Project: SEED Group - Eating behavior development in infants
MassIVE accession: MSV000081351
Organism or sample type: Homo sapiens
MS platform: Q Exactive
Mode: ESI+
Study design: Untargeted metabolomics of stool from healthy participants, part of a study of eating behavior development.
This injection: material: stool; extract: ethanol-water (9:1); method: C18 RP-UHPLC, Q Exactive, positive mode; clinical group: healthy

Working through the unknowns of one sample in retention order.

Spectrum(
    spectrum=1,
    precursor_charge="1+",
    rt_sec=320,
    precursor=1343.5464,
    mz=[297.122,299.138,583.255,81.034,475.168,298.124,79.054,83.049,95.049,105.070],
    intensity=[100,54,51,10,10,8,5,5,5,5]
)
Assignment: Low-mass fragments fit 95.049 C6H7O+, 83.049 C5H7O+, 81.034 C5H5O+, 79.054 C6H7+.

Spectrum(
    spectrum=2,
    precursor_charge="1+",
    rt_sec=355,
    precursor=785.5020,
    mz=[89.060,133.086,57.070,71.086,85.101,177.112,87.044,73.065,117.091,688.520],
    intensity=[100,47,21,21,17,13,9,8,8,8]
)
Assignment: Low-mass fragments fit 117.091 C6H13O2+, 89.060 C4H9O2+, 87.044 C4H7O2+, 85.101 C6H13+, 73.065 C4H9O+, 71.086 C5H11+, 57.070 C4H9+.

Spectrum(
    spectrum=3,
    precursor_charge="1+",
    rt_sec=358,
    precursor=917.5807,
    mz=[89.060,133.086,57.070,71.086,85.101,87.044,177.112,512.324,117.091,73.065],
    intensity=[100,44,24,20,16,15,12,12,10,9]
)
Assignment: Low-mass fragments fit 117.091 C6H13O2+, 89.060 C4H9O2+, 87.044 C4H7O2+, 85.101 C6H13+, 73.065 C4H9O+, 71.086 C5H11+, 57.070 C4H9+.

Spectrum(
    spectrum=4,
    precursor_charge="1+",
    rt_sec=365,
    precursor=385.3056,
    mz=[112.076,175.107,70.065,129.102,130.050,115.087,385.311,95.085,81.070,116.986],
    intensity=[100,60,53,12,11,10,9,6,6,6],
    annotation=["C6H10NO+","C7H15N2O3+","C4H8N+","C6H13N2O+","C5H8NO3+","C5H11N2O+","","C7H11+","C6H9+",""]
)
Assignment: Ion C21H41N2O4+, likely [M+H]+ of C21H40N2O4; structure open. Class: Carboxylic acids and derivatives. Estimated probability 0.93.
Structure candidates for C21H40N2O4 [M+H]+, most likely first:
CCCCCCCCCCCCCC(=O)NCCCC(NC(C)=O)C(=O)O (in silico) 0.05
CCCCCCCCCCCCCC(=O)NC(CCCNC(C)=O)C(=O)O (in silico) 0.05
not listed 0.90

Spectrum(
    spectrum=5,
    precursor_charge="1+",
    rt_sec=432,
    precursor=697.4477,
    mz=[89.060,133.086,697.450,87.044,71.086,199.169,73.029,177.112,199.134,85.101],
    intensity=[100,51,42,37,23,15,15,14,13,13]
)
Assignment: Low-mass fragments fit 89.060 C4H9O2+, 87.044 C4H7O2+, 85.101 C6H13+, 73.029 C3H5O2+, 71.086 C5H11+. Ranked ion formulas (unconfirmed): C33H65N2O13+ (score 0.14, explains 100%).

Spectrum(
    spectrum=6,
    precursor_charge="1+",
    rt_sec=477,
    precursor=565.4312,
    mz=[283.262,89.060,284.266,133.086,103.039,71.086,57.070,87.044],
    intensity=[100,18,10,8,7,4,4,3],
    annotation=["C18H35O2+","C4H9O2+","","","C4H7O3+","C5H11+","C4H9+",""]
)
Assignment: Tentatively CCCCCCCCCCCCCCCC(=O)OCCOCCOCCOCCOCCOCCOCCO or a related isomer (C30H60O9, [M+H]+). Estimated probability 0.51.
Structure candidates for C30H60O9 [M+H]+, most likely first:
CCCCCCCCCCCCCCCC(=O)OCCOCCOCCOCCOCCOCCOCCO 0.40
not listed 0.60

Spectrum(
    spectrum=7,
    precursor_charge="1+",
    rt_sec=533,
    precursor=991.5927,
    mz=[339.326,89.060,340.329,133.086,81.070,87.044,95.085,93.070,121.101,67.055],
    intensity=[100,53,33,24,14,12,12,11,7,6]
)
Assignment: Low-mass fragments fit 121.101 C9H13+, 95.085 C7H11+, 93.070 C7H9+, 89.060 C4H9O2+, 87.044 C4H7O2+, 81.070 C6H9+, 67.055 C5H7+.

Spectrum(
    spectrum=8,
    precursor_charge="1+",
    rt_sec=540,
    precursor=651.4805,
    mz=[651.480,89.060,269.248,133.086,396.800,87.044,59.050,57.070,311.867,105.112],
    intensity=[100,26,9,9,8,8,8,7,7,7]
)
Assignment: Low-mass fragments fit 89.060 C4H9O2+, 87.044 C4H7O2+, 59.050 C3H7O+, 57.070 C4H9+. Ranked ion formulas (unconfirmed): C38H67O8+ (score 0.27, explains 63%).
